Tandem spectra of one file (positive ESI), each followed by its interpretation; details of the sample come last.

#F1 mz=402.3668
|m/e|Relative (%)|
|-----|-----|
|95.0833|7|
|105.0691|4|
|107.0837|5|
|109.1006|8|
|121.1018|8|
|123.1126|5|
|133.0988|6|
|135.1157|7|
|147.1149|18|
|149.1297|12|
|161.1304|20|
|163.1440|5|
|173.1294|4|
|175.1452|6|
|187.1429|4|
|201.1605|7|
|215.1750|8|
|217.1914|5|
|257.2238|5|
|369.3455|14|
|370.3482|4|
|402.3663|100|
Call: Ranked ion formulas (unconfirmed): C22H48N3O3+ (91% of fragment height). Top candidate: [M+H]+ of C22H47N3O3. If C22H48N3O3+: fragments: 257.2238 C14H29N2O2+, 217.1914 C11H25N2O2+, 215.1750 C11H23N2O2+, 201.1605 C10H21N2O2+, 187.1429 C9H19N2O2+, 175.1452 C8H19N2O2+, 173.1294 C8H17N2O2+, 163.1440 C7H19N2O2+, 161.1304 C12H17+, 149.1297 C6H17N2O2+, 147.1149 C11H15+, 135.1157 C10H15+, 133.0988 C5H13N2O2+, 121.1018 C9H13+, 109.1006 C8H13+, 107.0837 C8H11+, 105.0691 C8H9+. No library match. RT 10.1 min.

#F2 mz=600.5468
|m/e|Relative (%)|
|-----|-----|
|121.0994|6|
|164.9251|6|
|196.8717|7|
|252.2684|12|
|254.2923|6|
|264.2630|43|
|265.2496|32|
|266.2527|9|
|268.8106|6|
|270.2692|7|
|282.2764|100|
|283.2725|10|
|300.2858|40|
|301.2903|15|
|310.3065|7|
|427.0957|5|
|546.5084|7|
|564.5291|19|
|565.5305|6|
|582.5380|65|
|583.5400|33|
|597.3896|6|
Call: Ion C36H74NO5+, likely [M+H]+ of C36H73NO5; structure open. This scan alone may not settle the call. Confidence 0.81. RT 10.4 min.
Fragment ions: 121.0994 = C9H13+; 252.2684 = C17H34N+; 265.2496 = C18H33O+; 282.2764 = C18H36NO+; 300.2858 = C18H38NO2+; 310.3065 = C20H40NO+; 546.5084 = C32H68NO5+ (C4H6 lost); 564.5291 = C36H70NO3+ (2 H2O lost); 582.5380 = C36H72NO4+ (H2O lost)

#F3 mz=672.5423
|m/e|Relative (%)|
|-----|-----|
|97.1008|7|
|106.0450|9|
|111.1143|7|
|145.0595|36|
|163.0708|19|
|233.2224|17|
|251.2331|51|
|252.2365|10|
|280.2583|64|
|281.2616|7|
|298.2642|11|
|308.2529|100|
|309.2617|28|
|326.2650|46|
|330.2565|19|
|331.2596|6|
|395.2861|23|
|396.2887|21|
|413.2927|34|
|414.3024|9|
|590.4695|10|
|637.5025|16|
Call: Best ion formula, uncertain: C37H74N3O7+. This ion alone may not settle the call. Confidence 0.75. RT 10.0 min.
Fragment ions: 97.1008 = C7H13+; 145.0595 = C5H9N2O3+; 163.0708 = C5H11N2O4+; 233.2224 = C12H29N2O2+; 308.2529 = C14H34N3O4+; 326.2650 = C19H36NO3+; 330.2565 = C20H32N3O+; 413.2927 = C23H41O6+; 590.4695 = C31H64N3O7+ (C6H10 lost)

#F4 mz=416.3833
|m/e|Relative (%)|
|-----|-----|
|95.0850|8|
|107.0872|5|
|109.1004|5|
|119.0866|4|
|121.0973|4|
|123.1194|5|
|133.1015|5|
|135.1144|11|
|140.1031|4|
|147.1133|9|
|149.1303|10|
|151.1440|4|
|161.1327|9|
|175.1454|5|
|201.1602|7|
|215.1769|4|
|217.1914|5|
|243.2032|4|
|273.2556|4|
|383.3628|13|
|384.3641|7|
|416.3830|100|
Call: The ion is C28H50NO+. This scan alone may not settle the call. RT 10.3 min.

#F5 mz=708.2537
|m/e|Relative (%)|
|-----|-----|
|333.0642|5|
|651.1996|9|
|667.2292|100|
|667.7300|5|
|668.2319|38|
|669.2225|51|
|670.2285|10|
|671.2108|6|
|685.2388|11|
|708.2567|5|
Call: Ranked ion formulas (unconfirmed): C33H42NO16+ (72% of fragment height). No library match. RT 10.0 min.

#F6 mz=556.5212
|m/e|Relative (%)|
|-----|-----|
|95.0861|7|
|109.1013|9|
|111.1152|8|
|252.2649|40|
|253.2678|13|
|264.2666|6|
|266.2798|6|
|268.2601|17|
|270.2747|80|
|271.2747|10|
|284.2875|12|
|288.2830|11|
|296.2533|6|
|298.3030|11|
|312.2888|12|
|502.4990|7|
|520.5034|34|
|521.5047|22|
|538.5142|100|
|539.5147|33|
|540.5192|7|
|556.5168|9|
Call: The ion is C34H70NO4+. This scan alone may not settle the call. Some main peaks are unassigned, so the spectrum may be mixed. RT 9.9 min.

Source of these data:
Organism: Mus musculus
Mass spectrometer: impact
Method: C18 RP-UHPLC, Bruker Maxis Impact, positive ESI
Material: caecum tissue
Extract: methanol-water (1:1)
Health: healthy
Data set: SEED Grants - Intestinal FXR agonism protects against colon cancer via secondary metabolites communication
